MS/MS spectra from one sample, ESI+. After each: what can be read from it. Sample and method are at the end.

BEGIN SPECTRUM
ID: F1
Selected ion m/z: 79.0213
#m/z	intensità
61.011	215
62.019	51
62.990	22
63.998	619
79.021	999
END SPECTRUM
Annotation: C2H6OS, seen as [M+H]+; assigned to Dimethyl sulfoxide, C[S+](C)[O-]. It comes off at 13.9 min.
Candidates for C2H6OS [M+H]+, with the chance of each: Dimethyl sulfoxide, C[S+](C)[O-]: 0.90; something else: 0.10
Peaks: 79.021 precursor; 61.011 C2H5S+

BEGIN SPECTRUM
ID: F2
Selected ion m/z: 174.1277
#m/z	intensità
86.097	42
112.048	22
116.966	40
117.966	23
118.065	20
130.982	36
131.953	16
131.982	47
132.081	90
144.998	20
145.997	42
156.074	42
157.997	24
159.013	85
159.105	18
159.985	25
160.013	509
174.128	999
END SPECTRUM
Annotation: Ion formula C12H16N+; adduct and structure open. This scan alone may not settle the call. It comes off at 13.9 min.

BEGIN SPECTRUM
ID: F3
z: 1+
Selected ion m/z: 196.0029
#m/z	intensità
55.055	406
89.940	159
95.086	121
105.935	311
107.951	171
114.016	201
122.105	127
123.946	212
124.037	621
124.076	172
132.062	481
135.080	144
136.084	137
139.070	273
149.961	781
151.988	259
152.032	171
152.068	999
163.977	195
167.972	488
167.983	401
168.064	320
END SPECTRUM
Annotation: Probably not a sample metabolite as such: iron adduct ion, FeC4H12O5+. It comes off at 13.9 min.

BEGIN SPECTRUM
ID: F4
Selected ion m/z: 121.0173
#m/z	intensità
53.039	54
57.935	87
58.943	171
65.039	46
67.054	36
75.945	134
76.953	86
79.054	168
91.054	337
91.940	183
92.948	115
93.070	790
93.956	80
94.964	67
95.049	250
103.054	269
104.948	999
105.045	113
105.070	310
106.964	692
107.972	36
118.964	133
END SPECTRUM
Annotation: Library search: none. No confident formula. It comes off at 13.8 min.

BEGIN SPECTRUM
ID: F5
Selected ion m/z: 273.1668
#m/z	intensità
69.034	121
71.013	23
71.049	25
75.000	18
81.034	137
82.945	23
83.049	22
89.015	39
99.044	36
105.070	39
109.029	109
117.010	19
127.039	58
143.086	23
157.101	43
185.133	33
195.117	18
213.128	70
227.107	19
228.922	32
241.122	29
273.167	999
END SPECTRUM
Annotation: Tentative composition C12H26NaO5+. Another ion of the same compound would help confirm this. It comes off at 13.6 min.

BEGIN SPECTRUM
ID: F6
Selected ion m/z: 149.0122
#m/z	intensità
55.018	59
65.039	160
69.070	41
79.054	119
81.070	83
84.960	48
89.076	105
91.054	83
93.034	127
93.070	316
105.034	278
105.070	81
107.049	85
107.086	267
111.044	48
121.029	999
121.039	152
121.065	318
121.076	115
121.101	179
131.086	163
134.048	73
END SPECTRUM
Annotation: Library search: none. No confident formula. By mass alone: 55.018 C3H3O+. It comes off at 13.9 min.

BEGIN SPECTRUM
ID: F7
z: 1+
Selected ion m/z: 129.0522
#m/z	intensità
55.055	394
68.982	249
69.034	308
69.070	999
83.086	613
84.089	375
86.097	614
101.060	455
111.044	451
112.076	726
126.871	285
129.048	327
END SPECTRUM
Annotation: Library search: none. No confident formula. It comes off at 13.7 min.

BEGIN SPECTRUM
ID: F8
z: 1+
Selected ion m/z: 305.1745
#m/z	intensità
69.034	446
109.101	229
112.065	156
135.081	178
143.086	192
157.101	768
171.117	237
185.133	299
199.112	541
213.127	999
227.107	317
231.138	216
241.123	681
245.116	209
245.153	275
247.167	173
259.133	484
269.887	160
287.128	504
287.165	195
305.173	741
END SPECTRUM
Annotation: Likely formula C18H24O4 ([M+H]+, ion C18H25O4+). It comes off at 13.8 min.
Peaks: 305.173 precursor; 287.165 C18H23O3+; 259.133 C16H19O3+; 245.153 C16H21O2+; 245.116 C15H17O3+; 241.123 C16H17O2+; 231.138 C15H19O2+; 227.107 C15H15O2+; 213.127 C15H17O+; 199.112 C14H15O+; 185.133 C14H17+; 171.117 C13H15+; 157.101 C12H13+; 143.086 C11H11+; 135.081 C9H11O+; 109.101 C8H13+; 69.034 C4H5O+

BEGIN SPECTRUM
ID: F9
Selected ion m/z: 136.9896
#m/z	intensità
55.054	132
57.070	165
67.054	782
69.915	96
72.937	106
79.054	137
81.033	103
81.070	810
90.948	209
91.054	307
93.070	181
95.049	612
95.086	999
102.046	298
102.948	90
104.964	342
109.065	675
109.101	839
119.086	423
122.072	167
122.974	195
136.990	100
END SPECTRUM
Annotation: Probably not a sample metabolite as such: iron adduct ion, FeC2H9O3+. This scan alone may not settle the call. It comes off at 13.7 min.

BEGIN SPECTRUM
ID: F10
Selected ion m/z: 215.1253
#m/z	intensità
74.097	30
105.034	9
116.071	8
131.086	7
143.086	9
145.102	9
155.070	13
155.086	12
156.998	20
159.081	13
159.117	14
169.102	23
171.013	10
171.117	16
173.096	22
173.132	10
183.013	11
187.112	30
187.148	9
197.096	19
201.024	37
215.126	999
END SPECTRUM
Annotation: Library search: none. No confident formula. By mass alone: 74.097 C4H12N+. It comes off at 13.9 min.

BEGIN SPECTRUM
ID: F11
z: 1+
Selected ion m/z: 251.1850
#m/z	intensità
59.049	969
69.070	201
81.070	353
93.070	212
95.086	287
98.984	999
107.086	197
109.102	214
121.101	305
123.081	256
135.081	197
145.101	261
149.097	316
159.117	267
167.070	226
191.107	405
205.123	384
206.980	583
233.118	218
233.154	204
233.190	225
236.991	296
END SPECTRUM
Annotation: Tentative composition C12H27O5+. This scan alone may not settle the call. It comes off at 13.8 min.

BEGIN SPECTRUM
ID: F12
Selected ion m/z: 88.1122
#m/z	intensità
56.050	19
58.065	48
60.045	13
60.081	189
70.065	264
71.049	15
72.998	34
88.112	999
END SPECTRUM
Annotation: Likely formula C5H13N ([M+H]+, ion C5H14N+). It comes off at 13.9 min.

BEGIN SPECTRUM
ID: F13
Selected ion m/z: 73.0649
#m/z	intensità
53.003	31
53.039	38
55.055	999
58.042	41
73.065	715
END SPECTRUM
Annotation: Likely formula C4H8O ([M+H]+, ion C4H9O+). Likely class: Organooxygen compounds. It comes off at 13.7 min.
Candidates for C4H8O [M+H]+, with the chance of each: Butanone, CCC(C)=O: 0.47; 2-methylpropanal, CC(C)C=O: 0.11; something else: 0.42
Peaks: 73.065 precursor; 55.055 C4H7+

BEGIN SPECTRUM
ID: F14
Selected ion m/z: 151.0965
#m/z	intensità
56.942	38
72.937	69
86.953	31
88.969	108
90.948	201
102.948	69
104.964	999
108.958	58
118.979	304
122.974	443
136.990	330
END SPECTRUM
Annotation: Likely formula C6H14O4 ([M+H]+, ion C6H15O4+). Some main peaks are unassigned, so the spectrum may be mixed. It comes off at 13.8 min.

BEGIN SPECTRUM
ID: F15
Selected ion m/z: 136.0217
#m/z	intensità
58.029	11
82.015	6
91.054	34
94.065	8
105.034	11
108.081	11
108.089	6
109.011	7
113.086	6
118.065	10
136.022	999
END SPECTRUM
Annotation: Tentative composition C7H6NS+. It comes off at 13.9 min.

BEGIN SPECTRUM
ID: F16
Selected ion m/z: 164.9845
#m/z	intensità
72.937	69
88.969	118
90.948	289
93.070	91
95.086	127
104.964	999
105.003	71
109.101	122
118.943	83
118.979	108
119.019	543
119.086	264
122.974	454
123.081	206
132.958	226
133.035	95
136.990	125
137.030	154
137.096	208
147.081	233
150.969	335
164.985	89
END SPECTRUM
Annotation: Probably not a sample metabolite as such: iron adduct ion, FeC3H9O4+. This scan alone may not settle the call. It comes off at 13.7 min.

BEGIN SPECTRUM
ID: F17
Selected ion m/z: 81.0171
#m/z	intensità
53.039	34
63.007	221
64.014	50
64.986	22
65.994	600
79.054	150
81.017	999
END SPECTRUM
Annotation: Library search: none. No confident formula. Neutral losses: H2O to 63.007. It comes off at 13.9 min.

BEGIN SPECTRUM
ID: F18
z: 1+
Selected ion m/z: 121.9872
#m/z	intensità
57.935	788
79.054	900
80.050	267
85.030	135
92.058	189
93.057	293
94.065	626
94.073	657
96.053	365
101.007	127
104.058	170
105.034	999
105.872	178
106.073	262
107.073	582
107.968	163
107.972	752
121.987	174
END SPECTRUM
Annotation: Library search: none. No confident formula. It comes off at 13.7 min.

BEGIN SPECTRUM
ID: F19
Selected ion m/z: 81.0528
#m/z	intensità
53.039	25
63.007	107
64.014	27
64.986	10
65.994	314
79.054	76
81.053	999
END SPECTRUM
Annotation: Tentative composition C5H6N+. The selected precursor is its M+1 isotope peak. It comes off at 13.7 min.

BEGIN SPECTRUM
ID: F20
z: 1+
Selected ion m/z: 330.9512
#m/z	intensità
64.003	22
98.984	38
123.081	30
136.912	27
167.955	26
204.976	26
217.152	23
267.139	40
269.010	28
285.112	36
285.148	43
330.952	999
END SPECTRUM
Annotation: Tentative composition C8H11Cl3NaO6+. Another ion of the same compound would help confirm this. It comes off at 13.7 min.

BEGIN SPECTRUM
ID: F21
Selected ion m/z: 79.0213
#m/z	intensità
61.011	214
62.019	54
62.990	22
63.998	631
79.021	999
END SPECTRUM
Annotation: C2H6OS, seen as [M+H]+; assigned to Dimethyl sulfoxide, C[S+](C)[O-]. It comes off at 13.7 min.
Candidates for C2H6OS [M+H]+, with the chance of each: Dimethyl sulfoxide, C[S+](C)[O-]: 0.90; something else: 0.10
Peaks: 79.021 precursor; 61.011 C2H5S+

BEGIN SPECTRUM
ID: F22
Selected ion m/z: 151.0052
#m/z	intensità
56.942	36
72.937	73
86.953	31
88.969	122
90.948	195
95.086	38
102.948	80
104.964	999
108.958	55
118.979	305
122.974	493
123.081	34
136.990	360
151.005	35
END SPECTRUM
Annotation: Likely inorganic or metal-containing ion. It comes off at 13.6 min.

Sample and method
Mass spectrometer: Q Exactive HF
Study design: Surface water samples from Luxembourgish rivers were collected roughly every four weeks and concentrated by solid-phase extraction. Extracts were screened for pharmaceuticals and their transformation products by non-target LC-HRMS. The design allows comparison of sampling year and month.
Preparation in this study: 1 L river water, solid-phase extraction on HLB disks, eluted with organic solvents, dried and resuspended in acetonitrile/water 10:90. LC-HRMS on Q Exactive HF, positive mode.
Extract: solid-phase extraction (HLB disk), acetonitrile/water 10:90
Method: LC-HRMS Q Exactive HF, positive mode
Material: river surface water
Setting: river, Luxembourg monitoring
Data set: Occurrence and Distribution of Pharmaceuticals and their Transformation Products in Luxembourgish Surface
